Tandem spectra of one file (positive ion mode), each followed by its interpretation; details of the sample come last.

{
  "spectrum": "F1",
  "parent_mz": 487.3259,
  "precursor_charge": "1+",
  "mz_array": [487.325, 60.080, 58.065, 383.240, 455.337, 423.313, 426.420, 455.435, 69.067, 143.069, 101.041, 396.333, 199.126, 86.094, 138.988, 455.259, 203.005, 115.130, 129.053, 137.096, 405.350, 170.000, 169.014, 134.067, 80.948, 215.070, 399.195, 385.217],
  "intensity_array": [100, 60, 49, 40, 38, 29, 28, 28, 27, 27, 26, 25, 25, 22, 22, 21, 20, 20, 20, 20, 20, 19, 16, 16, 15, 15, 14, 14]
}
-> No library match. Formula: undetermined. By mass alone: 60.080 C3H10N+, 58.065 C3H8N+. It comes off at 1048 s.

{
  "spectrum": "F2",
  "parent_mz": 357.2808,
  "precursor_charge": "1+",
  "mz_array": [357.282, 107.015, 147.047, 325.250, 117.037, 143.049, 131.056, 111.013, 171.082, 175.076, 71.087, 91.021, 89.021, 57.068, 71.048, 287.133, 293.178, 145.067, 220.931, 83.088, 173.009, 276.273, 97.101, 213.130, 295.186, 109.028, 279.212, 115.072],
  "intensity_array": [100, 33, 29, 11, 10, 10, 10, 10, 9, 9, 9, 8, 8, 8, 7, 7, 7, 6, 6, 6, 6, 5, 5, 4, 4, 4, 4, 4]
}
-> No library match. Formula: undetermined. By mass alone: 97.101 C7H13+. It comes off at 1053 s.

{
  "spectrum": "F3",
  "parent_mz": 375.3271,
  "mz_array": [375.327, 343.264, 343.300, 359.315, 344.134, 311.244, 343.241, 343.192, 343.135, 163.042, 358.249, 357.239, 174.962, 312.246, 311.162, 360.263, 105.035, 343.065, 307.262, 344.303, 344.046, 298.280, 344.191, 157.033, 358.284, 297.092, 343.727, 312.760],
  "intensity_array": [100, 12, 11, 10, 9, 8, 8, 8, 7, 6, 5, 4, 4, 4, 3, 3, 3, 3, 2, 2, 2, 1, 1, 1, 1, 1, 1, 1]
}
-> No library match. Formula: undetermined. Neutral losses: CH4O to 343.300, C5H8 to 307.262. It comes off at 1056 s.

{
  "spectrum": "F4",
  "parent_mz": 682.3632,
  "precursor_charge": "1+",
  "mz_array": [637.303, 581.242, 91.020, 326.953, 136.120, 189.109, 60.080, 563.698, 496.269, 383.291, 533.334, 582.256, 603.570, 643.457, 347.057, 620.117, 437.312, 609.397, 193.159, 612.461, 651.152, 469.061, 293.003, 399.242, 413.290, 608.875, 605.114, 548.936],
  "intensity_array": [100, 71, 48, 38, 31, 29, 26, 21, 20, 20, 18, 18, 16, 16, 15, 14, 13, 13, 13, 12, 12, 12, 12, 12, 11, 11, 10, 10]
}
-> Best ion formula, uncertain: C39H48N5O6+. It comes off at 1050 s.

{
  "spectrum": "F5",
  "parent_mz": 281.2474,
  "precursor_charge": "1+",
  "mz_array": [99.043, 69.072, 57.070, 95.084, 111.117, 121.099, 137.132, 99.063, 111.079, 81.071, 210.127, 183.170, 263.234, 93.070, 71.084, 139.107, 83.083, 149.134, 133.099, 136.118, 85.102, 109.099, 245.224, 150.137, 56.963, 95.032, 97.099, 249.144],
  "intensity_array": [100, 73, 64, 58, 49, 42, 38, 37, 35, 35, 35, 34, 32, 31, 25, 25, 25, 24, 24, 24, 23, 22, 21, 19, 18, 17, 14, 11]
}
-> Ion formula C18H33O2+; adduct and structure open. It comes off at 1052 s.

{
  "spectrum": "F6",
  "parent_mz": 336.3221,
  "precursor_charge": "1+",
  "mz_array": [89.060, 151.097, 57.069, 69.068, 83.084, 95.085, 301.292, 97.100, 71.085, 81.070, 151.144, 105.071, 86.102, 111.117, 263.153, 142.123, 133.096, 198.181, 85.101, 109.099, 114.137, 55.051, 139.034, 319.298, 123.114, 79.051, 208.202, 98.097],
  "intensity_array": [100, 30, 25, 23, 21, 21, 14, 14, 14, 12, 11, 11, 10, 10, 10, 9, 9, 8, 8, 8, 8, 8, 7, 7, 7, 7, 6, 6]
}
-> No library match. Formula: undetermined. By mass alone: 111.117 C8H15+, 98.097 C6H12N+, 95.085 C7H11+, 89.060 C4H9O2+, 85.101 C6H13+, 81.070 C6H9+, 71.085 C5H11+, 57.069 C4H9+. Often a marker: 89.060 (polyethylene glycol unit); isomers are possible. It comes off at 1048 s.

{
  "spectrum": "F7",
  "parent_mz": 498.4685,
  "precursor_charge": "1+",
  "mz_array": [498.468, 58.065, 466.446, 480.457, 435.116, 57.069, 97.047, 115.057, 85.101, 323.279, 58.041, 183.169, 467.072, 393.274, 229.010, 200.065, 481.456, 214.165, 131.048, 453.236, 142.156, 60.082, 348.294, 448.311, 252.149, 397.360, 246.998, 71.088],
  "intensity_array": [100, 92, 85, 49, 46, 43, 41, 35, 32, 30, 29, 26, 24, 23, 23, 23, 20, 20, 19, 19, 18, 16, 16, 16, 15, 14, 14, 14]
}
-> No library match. Formula: undetermined. Neutral losses: H2O to 480.457. By mass alone: 85.101 C6H13+, 60.082 C3H10N+, 58.065 C3H8N+. It comes off at 1057 s.

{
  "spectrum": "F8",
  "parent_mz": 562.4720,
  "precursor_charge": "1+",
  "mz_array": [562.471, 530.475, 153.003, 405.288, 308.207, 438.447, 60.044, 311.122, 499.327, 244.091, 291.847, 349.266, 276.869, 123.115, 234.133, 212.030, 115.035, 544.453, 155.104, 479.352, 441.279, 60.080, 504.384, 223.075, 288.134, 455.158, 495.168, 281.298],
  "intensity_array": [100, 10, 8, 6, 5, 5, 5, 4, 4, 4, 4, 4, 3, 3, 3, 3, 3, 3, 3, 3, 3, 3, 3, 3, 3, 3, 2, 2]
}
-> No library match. Formula: undetermined. By mass alone: 60.080 C3H10N+, 60.044 C2H6NO+. It comes off at 1051 s.

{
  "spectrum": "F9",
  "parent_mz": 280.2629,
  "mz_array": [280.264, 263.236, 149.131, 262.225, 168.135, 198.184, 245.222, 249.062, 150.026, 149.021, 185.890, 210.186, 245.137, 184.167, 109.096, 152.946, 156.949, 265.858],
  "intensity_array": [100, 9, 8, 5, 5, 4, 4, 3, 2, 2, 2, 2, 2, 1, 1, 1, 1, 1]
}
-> Best ion formula, uncertain: C18H34NO+. It comes off at 1055 s.

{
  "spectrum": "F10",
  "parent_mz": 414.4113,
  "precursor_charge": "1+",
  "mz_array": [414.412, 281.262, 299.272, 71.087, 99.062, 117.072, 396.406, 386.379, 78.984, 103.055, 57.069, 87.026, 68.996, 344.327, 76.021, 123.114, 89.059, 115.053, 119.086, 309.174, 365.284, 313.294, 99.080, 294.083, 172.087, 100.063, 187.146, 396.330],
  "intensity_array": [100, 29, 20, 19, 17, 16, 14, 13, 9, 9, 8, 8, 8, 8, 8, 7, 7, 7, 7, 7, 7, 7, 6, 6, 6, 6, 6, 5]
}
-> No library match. Formula: undetermined. Neutral losses: C2H4 to 386.379. By mass alone: 119.086 C9H11+, 103.055 C8H7+, 89.059 C4H9O2+, 71.087 C5H11+, 57.069 C4H9+. Often a marker: 89.059 (polyethylene glycol unit); isomers are possible. It comes off at 1046 s.

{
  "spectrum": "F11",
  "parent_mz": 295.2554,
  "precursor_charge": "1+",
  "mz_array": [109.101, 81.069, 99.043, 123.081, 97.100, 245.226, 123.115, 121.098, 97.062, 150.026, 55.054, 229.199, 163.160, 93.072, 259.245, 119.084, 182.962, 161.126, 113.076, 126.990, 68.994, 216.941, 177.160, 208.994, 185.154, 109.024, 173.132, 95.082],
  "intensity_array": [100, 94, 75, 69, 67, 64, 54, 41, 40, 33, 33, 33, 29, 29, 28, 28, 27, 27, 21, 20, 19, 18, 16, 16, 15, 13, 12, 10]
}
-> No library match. Formula: undetermined. By mass alone: 55.054 C4H7+. It comes off at 1053 s.

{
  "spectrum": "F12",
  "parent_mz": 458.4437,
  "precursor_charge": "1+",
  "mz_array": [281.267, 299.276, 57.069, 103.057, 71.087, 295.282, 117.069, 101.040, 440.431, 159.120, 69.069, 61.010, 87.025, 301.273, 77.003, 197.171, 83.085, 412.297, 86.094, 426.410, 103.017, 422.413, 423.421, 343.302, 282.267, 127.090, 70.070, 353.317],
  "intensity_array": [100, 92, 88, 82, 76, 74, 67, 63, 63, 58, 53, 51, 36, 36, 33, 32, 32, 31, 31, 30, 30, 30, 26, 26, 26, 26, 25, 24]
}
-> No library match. Formula: undetermined. Neutral losses: H2O to 440.431. By mass alone: 83.085 C6H11+, 71.087 C5H11+, 69.069 C5H9+, 57.069 C4H9+. It comes off at 1049 s.

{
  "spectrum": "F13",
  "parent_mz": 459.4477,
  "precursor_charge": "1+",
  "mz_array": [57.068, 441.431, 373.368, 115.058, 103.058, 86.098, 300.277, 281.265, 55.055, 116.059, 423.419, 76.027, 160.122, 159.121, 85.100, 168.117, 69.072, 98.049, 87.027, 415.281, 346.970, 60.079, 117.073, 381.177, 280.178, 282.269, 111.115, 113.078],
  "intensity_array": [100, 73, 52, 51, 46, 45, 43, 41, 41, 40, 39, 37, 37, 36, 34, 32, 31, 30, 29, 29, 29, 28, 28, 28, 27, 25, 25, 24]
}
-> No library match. Formula: undetermined. By mass alone: 85.100 C6H13+, 55.055 C4H7+. It comes off at 1054 s.

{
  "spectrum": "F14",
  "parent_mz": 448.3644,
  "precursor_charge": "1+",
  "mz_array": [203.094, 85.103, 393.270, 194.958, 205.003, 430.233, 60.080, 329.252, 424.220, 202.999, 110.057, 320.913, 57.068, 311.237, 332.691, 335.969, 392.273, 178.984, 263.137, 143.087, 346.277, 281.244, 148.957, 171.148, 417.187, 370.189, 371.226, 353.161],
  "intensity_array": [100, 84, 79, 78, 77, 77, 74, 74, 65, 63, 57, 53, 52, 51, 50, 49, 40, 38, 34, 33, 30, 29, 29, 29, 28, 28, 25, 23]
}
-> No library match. Formula: undetermined. By mass alone: 143.087 C11H11+, 60.080 C3H10N+. It comes off at 1046 s.

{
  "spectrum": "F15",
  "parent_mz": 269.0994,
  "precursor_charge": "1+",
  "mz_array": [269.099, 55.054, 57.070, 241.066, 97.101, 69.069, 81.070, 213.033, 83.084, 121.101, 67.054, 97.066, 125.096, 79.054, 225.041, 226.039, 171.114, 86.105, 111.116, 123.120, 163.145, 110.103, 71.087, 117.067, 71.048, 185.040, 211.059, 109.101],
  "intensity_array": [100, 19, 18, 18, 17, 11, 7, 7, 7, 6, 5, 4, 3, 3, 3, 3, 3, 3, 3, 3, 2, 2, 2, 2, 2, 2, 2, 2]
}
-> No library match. Formula: undetermined. By mass alone: 111.116 C8H15+, 109.101 C8H13+, 97.101 C7H13+, 97.066 C6H9O+, 81.070 C6H9+, 69.069 C5H9+, 57.070 C4H9+, 55.054 C4H7+. It comes off at 1047 s.

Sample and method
Acquired on: 6545 Q-TOF LC/MS
Study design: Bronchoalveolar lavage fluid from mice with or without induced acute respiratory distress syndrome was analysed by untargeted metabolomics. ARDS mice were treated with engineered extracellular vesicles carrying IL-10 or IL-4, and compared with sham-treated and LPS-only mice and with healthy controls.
Sample metadata: run type: blank
Dataset: Untargeted metabolomics of mice BALF (treatment of ARDS with EVs)
Keywords: BALF, Mouse, ARDS, Lung inflammation, Extracellular vesicles
Repository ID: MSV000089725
